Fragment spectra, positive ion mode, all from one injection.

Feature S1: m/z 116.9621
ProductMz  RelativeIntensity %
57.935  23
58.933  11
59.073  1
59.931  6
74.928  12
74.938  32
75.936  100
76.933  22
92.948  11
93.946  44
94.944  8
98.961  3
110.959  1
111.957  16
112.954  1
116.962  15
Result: Reads as inorganic or metal-containing ion. Confidence 0.80. Observed at 13 s.

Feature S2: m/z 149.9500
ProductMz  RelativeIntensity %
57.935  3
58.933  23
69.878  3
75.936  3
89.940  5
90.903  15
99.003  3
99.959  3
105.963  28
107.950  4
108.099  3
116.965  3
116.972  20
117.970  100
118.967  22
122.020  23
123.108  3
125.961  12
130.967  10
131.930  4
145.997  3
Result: Reads as inorganic or metal-containing ion. Confidence 0.80. Observed at 15 s.

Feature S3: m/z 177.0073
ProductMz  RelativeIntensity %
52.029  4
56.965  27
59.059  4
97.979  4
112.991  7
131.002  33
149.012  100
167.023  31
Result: Likely calcium adduct ion: CaC4H9O5+. Confidence 0.97. Observed at 29 s.

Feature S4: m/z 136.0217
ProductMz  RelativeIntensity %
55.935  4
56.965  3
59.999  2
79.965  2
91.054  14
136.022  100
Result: Best ion formula, uncertain: C7H6NS+. Observed at 61 s.

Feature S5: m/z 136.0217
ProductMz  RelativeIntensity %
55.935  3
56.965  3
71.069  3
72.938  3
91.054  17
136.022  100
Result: Best ion formula, uncertain: C7H6NS+. Observed at 100 s.

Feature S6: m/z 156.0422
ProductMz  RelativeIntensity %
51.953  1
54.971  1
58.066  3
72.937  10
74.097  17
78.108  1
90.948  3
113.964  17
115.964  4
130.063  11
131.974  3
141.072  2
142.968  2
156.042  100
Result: Neutral losses: H3PO4 to 58.066. Observed at 136 s.

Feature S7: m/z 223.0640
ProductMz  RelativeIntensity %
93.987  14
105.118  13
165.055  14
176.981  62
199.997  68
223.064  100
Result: Best ion formula, uncertain: C9H19S3+. Some main peaks are unassigned, so the spectrum may be mixed. Observed at 281 s.

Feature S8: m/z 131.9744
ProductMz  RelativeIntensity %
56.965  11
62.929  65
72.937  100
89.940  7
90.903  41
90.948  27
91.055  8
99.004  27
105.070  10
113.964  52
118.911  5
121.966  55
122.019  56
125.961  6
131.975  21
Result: Neutral losses: H2O to 113.964. Observed at 284 s.

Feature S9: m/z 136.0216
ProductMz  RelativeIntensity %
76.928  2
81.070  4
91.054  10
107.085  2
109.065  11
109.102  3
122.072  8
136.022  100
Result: No confident match or formula. Observed at 367 s.

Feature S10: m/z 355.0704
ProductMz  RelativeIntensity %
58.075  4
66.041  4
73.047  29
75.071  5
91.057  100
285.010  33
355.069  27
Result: Reads as siloxane background ion. Confidence 0.95. Observed at 406 s.

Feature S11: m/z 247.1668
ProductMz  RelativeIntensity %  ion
57.070  36  C4H9+ (loss of C8H10N6)
74.996  6
79.031  6
124.087  100  C6H10N3+ (loss of C6H9N3)
148.968  6
149.024  31
Result: Best ion formula, uncertain: C12H19N6+. Confidence 0.87. Observed at 521 s.

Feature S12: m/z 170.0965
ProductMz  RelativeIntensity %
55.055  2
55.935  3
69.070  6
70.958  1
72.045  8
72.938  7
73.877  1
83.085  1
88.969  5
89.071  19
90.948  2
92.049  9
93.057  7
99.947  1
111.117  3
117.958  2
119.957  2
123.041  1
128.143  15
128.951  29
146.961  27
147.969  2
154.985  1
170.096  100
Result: Ion formula C12H12N+; adduct and structure open. Observed at 545 s.

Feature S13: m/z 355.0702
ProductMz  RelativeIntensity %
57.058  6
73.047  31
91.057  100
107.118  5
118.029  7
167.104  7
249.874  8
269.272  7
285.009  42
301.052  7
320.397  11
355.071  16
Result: Reads as siloxane background ion. Confidence 0.95. Observed at 587 s.

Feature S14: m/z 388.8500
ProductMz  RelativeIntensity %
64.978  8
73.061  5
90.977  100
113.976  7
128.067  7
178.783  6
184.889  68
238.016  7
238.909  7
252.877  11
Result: Reads as inorganic or metal-containing ion. Confidence 0.80. Observed at 711 s.

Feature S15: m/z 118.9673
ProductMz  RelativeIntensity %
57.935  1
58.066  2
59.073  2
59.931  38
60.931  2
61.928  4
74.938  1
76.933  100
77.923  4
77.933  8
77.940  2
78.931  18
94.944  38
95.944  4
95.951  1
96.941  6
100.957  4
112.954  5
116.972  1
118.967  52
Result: Reads as inorganic or metal-containing ion. Confidence 0.80. Observed at 712 s.

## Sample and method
Mass spectrometer: Q Exactive
Method: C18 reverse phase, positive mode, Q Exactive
Run type: blank
Project: CMI - SEED - Cecum Metabolomics
Keywords: rat, cecum, SEED, CMI
MassIVE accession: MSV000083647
